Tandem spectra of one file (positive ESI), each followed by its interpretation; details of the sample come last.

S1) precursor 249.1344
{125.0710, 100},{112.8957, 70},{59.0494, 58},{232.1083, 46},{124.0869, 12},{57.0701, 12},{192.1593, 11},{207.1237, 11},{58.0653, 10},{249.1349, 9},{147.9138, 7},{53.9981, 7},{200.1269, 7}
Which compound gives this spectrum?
The ion at 125.0710 would be the monomer if this is a proton-bound dimer. Losses from the precursor: NH3 to 232.1083, C2H2O to 207.1237. Low-mass fragments fit 125.0710 C6H9N2O+, 124.0869 C6H10N3+, 59.0494 C3H7O+, 58.0653 C3H8N+, 57.0701 C4H9+. Elutes at 305 s.

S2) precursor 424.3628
{89.0597, 100},{133.0859, 80},{239.1487, 19} C10H23O6+,{177.1123, 14},{303.2190, 7},{248.0193, 6},{283.0013, 6},{318.1530, 6},{382.3429, 6},{211.2405, 6},{95.0669, 6},{116.9040, 6},{151.1262, 6},{75.0244, 5}
What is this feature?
Likely Laureth-5, CCCCCCCCCCCCOCCOCCOCCOCCOCCO or a close isomer (C22H46O6, [M+NH4]+). Likely class: Organooxygen compounds. A better scan would help confirm this. Elutes at 306 s.
Ranked candidates for C22H46O6 [M+NH4]+: Laureth-5, CCCCCCCCCCCCOCCOCCOCCOCCOCCO, p=44%; CCCCCCCCCCC(C)OCCOCCOCCOCCOCCO, p=15%; CCCCCCCCCC(CC)OCCOCCOCCOCCOCCO, p=8%; CCCCCCCC(CCCC)OCCOCCOCCOCCOCCO, p=4%; none of these, p=29%

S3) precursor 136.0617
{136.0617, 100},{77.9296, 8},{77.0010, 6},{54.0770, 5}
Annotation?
Tentative composition C5H6N5+. Elutes at 308 s.

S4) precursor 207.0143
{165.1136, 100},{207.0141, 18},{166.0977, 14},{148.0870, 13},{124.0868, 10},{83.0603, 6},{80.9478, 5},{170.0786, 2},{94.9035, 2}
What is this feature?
Composition C5H9KN2NaO3+; not identified further. Another ion of the same compound would help confirm this. Much of the strong signal is not assigned to this ion. Elutes at 315 s.

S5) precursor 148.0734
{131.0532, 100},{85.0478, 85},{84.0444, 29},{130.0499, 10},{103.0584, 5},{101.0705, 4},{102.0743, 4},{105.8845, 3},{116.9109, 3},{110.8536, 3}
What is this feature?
Low-mass fragments fit 84.0444 C4H6NO+. Elutes at 317 s.

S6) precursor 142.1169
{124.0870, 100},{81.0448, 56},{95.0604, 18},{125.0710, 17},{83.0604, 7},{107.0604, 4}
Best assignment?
[M+H]+ of C6H12N4, probably Methenamine, C1N2CN3CN1CN(C2)C3. The selected precursor is its M+1 isotope peak. Elutes at 320 s.

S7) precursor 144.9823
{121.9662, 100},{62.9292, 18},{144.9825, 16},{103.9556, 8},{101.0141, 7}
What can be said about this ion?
Reads as inorganic or metal-containing ion. Elutes at 320 s.

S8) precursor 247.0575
{98.9842, 100} H4O4P+,{173.0211, 42} C3H10O6P+ loss of C3H6O2,{124.0869, 38},{206.0177, 8},{188.0073, 5},{109.0631, 3},{205.7718, 3},{75.0441, 3},{136.0350, 3},{52.9637, 2}
What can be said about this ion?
[M+H]+ of C6H15O8P; best candidate, uncertain: glycero-3-phospho-(1'-glycerol), O=P(O)(OCC(O)CO)OCC(O)CO. Elutes at 321 s.
Ranked candidates for C6H15O8P [M+H]+: glycero-3-phospho-(1'-glycerol), O=P(O)(OCC(O)CO)OCC(O)CO, p=70%; O=P(O)(OCC(O)CO)OC(CO)CO, p=4%; none of these, p=26%

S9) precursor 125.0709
{125.0710, 100} C6H9N2O+ precursor,{81.0448, 78} C4H5N2+ loss of C2H4O,{84.0444, 17} C4H6NO+ loss of C2H3N,{82.0481, 9},{95.0604, 5} C5H7N2+ loss of CH2O,{96.0637, 3},{99.0554, 3}
Identity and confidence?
C6H9N2O+; most likely C6H8N2O as [M+H]+. No structure assigned. Elutes at 322 s.

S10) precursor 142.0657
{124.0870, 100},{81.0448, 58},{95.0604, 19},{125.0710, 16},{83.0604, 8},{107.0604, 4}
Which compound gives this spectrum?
No confident match or formula. Elutes at 322 s.

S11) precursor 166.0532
{74.0237, 100} C2H4NO2+ loss of C3H8OS,{124.0870, 98},{75.0264, 25},{166.0535, 23} C5H12NO3S+ precursor,{56.0497, 18} C3H6N+,{149.0269, 17} C5H9O3S+ loss of NH3,{102.0550, 17} C4H8NO2+ loss of CH4OS,{125.0710, 12},{148.0871, 4}
Identity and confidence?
[M+H]+ of C5H11NO3S; best candidate, uncertain: Methionine sulfoxide, C[S+]([O-])CCC(N)C(=O)O. Likely class: Carboxylic acids and derivatives. Elutes at 322 s.
Ranked candidates for C5H11NO3S [M+H]+: Methionine sulfoxide, C[S+]([O-])CCC(N)C(=O)O, p=65%; none of these, p=35%

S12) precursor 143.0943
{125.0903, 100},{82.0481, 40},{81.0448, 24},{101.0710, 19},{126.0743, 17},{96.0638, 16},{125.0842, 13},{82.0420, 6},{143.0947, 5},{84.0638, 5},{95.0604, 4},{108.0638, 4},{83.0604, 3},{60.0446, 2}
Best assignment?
Losses from the precursor: H2O to 125.0842. Low-mass fragments fit 101.0710 C4H9N2O+, 81.0448 C4H5N2+. Elutes at 322 s.

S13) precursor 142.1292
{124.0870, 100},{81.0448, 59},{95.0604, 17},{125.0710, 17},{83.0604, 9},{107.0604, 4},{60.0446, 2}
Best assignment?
Not annotated. Elutes at 323 s.

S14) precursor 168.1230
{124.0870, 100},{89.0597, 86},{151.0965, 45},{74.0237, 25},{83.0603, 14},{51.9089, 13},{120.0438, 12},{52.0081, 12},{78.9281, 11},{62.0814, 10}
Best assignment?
Tentative composition C6H18NO4+. Elutes at 323 s.

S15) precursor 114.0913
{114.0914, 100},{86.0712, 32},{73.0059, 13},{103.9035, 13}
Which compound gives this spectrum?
Tentative composition C6H12NO+. Elutes at 323 s.

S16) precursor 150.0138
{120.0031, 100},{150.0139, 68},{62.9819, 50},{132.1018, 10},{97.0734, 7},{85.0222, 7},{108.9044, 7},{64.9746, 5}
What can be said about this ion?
Losses from the precursor: CH2O to 120.0031. Elutes at 324 s.

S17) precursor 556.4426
{89.0597, 100} C4H9O2+,{133.0860, 69} C6H13O3+,{177.1122, 11} C8H17O4+,{303.2096, 9},{210.9664, 6},{303.2311, 5} C20H31O2+,{87.0439, 5} C4H7O2+,{57.0700, 4},{327.2025, 3},{75.9204, 3},{348.2500, 3},{545.6356, 3},{84.9933, 3},{214.1653, 3}
Identity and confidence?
[M+NH4]+ of C28H58O9; a weak lead is Octaethylene glycol monododecyl ether, CCCCCCCCCCCCOCCOCCOCCOCCOCCOCCOCCOCCO or something close to it. Likely class: Organooxygen compounds. Elutes at 324 s.
Ranked candidates for C28H58O9 [M+NH4]+: Octaethylene glycol monododecyl ether, CCCCCCCCCCCCOCCOCCOCCOCCOCCOCCOCCOCCO, p=40%; none of these, p=60%

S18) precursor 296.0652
{104.1070, 100} C5H14NO+ choline,{236.9927, 26} C5H11KO6P+ (*CCOP(=O)([O-])OCC(O)CO),{86.0965, 16} C5H12N+,{296.0657, 14} C8H20KNO6P+ precursor,{210.2450, 12},{228.0138, 4},{96.9065, 4},{97.0073, 4},{97.8929, 4},{70.9017, 4},{98.1170, 4},{66.0043, 4},{63.9437, 3}
What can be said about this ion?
[M+K]+ of C8H20NO6P, probably Glycero-3-phosphocholine, C[N+](C)(C)CCOP(=O)([O-])OCC(O)CO. Likely class: Glycerophospholipids. Elutes at 324 s.
Ranked candidates for C8H20NO6P [M+K]+: Glycero-3-phosphocholine, C[N+](C)(C)CCOP(=O)([O-])OCC(O)CO, p=84%; none of these, p=16%

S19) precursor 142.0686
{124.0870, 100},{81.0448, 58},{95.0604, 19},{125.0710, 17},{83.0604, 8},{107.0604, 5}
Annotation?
Tentative composition C7H12NS+. Much of the strong signal is not assigned to this ion. Elutes at 325 s.

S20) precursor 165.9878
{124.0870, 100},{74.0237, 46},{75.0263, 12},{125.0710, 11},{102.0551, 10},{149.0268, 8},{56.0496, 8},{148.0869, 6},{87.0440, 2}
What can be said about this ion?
No confident match or formula. Elutes at 325 s.

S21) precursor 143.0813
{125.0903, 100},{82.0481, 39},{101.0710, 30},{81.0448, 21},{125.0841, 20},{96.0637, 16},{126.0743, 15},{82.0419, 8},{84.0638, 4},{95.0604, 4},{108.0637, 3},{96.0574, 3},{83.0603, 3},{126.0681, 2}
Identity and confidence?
Tentative composition C6H11N2O2+. Another ion of the same compound would help confirm this. Much of the strong signal is not assigned to this ion. Elutes at 326 s.

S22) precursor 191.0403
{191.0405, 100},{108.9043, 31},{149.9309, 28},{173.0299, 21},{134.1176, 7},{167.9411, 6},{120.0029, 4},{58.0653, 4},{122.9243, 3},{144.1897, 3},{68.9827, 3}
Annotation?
Losses from the precursor: H2O to 173.0299. Elutes at 326 s.

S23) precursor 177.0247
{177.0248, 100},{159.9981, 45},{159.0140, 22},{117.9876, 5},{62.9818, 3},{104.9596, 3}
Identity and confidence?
Losses from the precursor: NH3 to 159.9981, H2O to 159.0140. Elutes at 327 s.

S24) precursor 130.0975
{84.0444, 100} C4H6NO+ loss of CH6N2,{74.0965, 10} C4H12N+ loss of CN2O,{57.0701, 9} C4H9+ loss of CH3N3O,{59.0605, 4} C2H7N2+ loss of C3H5NO,{70.0652, 4},{85.0285, 4},{102.0551, 3}
Best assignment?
C5H12N3O+; most likely C5H11N3O as [M+H]+. No structure assigned. Elutes at 327 s.

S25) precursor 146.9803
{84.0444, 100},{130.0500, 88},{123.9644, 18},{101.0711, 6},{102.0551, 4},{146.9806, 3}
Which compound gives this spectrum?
Not annotated. Elutes at 327 s.

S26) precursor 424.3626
{89.0598, 100},{133.0859, 65},{239.1492, 35} C10H23O6+,{177.1123, 14},{303.2220, 13},{151.0966, 10} C6H15O4+,{195.1229, 8} C8H19O5+,{207.7624, 7},{57.0701, 7} C4H9+,{234.0789, 6},{71.0297, 6},{71.9636, 6},{101.1357, 6},{195.0541, 6}
What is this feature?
Likely Laureth-5, CCCCCCCCCCCCOCCOCCOCCOCCOCCO or a close isomer (C22H46O6, [M+NH4]+). Likely class: Organooxygen compounds. Elutes at 327 s.
Ranked candidates for C22H46O6 [M+NH4]+: Laureth-5, CCCCCCCCCCCCOCCOCCOCCOCCOCCO, p=33%; CCCCCCCCCCC(C)OCCOCCOCCOCCOCCO, p=6%; none of these, p=61%

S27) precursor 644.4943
{89.0598, 100} C4H9O2+,{133.0860, 57} C6H13O3+,{177.1122, 15} C8H17O4+,{87.0441, 6} C4H7O2+,{116.8453, 4},{303.2061, 3},{184.0454, 3},{295.3409, 3},{105.9355, 3},{85.9659, 3},{66.9575, 3},{54.0787, 3},{60.0854, 3},{71.0857, 3}
Best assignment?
C32H70NO11+; most likely C32H66O11 as [M+NH4]+. No structure assigned. Likely class: Organooxygen compounds. Elutes at 329 s.
Ranked candidates for C32H66O11 [M+NH4]+: CCCCCCCCCCCCOCCOCCOCCOCCOCCOCCOCCOCCOCCOCCO, p=20%; CC(C)CC(C)CC(CC(C)C)OCCOCCOCCOCCOCCOCCOCCOCCOCCOCCO, p=6%; CCCCCCCCCCC(C)OCCOCCOCCOCCOCCOCCOCCOCCOCCOCCO (in silico), p=4%; none of these, p=70%

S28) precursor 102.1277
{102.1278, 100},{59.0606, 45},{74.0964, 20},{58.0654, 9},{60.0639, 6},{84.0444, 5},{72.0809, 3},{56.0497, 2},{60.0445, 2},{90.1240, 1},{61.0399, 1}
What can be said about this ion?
Composition C6H16N+; not identified further. Elutes at 329 s.

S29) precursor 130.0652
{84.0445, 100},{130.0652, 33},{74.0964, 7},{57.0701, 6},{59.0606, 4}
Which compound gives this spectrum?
Unknown. Elutes at 329 s.

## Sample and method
Source: Komagataella phaffii
Mass spectrometer: Q Exactive HF
Preparation in this study: HILIC separation on ACQUITY UPLC BEH Amide column (2.1x100 mm, 1.7 um); A: water, 10 mM ammonium formate, 0.1% formic acid; B: 80% acetonitrile, same additives; Q Exactive HF, data-dependent MS/MS.
Method: HILIC BEH Amide, positive mode, ddMS2, Q Exactive HF
Carbon isotope: 12C (unlabelled)
Dataset: Komagataella phaffii metabolites BEH Amide 10mM HCOONH4 15min
Accession: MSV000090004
